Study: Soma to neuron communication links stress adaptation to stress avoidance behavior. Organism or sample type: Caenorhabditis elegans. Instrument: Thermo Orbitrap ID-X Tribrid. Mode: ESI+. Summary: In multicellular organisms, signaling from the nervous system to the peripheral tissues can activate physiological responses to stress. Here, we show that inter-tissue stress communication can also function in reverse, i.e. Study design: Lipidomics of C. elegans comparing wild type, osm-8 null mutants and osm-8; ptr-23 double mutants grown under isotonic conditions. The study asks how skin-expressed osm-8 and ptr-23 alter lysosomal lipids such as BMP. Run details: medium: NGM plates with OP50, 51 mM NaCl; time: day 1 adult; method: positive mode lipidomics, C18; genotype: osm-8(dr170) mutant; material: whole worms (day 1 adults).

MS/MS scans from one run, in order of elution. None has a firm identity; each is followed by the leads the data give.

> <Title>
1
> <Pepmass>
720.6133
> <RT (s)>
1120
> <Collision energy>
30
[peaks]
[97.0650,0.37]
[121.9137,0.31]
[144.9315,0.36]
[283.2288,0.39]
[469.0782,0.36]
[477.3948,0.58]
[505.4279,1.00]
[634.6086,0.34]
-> The ion is C44H82NO6+. This scan alone may not settle the call.

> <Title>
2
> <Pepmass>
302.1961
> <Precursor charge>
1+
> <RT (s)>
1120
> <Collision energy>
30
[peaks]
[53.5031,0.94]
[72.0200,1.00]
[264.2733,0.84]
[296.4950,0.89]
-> Best ion formula, uncertain: C15H28NO5+. This scan alone may not settle the call. Some main peaks are unassigned, so the spectrum may be mixed.

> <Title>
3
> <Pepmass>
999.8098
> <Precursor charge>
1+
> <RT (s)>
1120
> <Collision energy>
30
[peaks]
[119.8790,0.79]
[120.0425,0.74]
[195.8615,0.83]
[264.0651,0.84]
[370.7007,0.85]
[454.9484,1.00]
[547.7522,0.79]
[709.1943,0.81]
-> Best ion formula, uncertain: C57H112N2O9P+. Another ion of the same compound would help confirm this. Some main peaks are unassigned, so the spectrum may be mixed.

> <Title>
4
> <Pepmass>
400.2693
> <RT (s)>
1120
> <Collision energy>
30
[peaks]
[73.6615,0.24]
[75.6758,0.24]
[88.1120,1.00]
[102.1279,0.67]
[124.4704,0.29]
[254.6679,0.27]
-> Best ion formula, uncertain: C21H38NO6+. Another ion of the same compound would help confirm this. Confidence 0.70. The spectrum may be mixed.
Annotated peaks: 88.1120 = C5H14N+; 102.1279 = C6H16N+

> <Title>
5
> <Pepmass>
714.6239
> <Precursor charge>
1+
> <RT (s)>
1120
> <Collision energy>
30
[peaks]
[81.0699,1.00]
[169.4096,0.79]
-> C42H84NO7+; most likely C42H80O7 as [M+NH4]+. No structure assigned. This scan alone may not settle the call. Confidence 0.73.
Annotated peaks: 81.0699 = C6H9+

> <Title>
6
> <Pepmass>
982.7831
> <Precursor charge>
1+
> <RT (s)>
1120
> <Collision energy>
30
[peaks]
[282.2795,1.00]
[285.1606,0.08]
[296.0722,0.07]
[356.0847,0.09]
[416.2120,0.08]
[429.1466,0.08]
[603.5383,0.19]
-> Best ion formula, uncertain: C57H109NO9P+. Confidence 0.69.
Chance of each structure for C57H108NO9P [M+H]+: CCCCCCCCC=CCCCCCCCC(=O)OCC(COP(=O)(O)OCCNC(=O)CCCCCCCCCCCCCCC)OC(=O)CCCCCCCC=CCCCCCCCC, p=0.16; CCCCCCC=CCCCCCCCCCC(=O)OCC(COP(=O)(O)OCCNC(=O)CCCCCCCCCCCCCCC)OC(=O)CCCCCCCCCC=CCCCCCC, p=0.03; CCCCCCC=CCCCCCCCC(=O)OCC(COP(=O)(O)OCCNC(=O)CCCCCCCCCCCCCCC)OC(=O)CCCCCCCCCC=CCCCCCCCC, p=0.03; something else, p=0.78
Annotated peaks: 282.2795 = C18H36NO+; 285.1606 = C15H26O3P+

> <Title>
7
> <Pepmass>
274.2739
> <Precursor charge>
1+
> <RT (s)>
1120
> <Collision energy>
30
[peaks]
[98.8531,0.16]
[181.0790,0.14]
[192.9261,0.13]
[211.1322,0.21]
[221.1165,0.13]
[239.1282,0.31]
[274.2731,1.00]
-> Best ion formula, uncertain: C16H36NO2+. Some main peaks are unassigned, so the spectrum may be mixed. The spectrum may be mixed.

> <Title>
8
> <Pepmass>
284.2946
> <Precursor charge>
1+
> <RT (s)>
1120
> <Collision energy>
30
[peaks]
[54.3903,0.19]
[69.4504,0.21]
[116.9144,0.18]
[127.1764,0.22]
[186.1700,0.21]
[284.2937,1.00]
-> Best ion formula, uncertain: C18H38NO+. This scan alone may not settle the call. Some main peaks are unassigned, so the spectrum may be mixed.

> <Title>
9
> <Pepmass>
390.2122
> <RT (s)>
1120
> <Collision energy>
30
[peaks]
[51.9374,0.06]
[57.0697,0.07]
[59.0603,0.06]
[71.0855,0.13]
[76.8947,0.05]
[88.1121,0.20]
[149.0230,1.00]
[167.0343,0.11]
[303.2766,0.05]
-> Fragments with one fitting formula: 88.1121 C5H14N+, 71.0855 C5H11+, 59.0603 C2H7N2+, 57.0697 C4H9+. The spectrum may be mixed.

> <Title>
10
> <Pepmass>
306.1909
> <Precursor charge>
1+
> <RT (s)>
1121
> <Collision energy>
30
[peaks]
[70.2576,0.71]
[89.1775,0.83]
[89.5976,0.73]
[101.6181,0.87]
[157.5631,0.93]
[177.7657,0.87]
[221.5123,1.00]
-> Best ion formula, uncertain: C14H28NO6+. This scan alone may not settle the call. Some main peaks are unassigned, so the spectrum may be mixed.

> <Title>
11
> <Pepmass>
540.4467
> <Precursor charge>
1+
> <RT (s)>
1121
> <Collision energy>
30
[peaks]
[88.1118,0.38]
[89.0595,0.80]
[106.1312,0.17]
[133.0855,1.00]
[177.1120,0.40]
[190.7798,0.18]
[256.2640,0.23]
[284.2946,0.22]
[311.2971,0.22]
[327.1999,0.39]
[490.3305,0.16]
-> Best ion formula, uncertain: C28H62NO8+. Class: Organooxygen compounds. Confidence 0.69. The spectrum may be mixed.
Annotated peaks: 256.2640 = C16H34NO+; 284.2946 = C18H38NO+; 327.1999 = C14H31O8+

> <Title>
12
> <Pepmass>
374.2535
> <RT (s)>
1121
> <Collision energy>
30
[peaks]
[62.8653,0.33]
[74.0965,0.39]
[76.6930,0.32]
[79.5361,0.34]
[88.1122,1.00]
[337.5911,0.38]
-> Best ion formula, uncertain: C19H36NO6+. Confidence 0.57. The spectrum may be mixed.
Annotated peaks: 74.0965 = C4H12N+; 88.1122 = C5H14N+

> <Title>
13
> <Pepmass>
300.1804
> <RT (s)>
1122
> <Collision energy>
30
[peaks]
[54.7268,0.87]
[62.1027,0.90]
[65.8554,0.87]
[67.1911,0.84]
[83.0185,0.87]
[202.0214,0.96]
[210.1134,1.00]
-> Best ion formula, uncertain: C15H26NO5+. Another ion of the same compound would help confirm this. Some main peaks are unassigned, so the spectrum may be mixed.

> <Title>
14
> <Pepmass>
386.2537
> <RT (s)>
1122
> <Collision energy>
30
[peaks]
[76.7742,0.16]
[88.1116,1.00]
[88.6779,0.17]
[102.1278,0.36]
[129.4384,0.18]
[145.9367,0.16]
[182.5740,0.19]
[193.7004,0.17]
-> Best ion formula, uncertain: C20H36NO6+. Confidence 0.62. The spectrum may be mixed.
Annotated peaks: 88.1116 = C5H14N+; 102.1278 = C6H16N+

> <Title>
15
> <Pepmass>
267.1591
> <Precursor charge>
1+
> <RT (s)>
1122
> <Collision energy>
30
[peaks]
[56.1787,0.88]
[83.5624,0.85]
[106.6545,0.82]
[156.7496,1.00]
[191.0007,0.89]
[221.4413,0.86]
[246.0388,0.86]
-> Best ion formula, uncertain: C15H23O4+. This scan alone may not settle the call. Some main peaks are unassigned, so the spectrum may be mixed. The spectrum may be mixed.
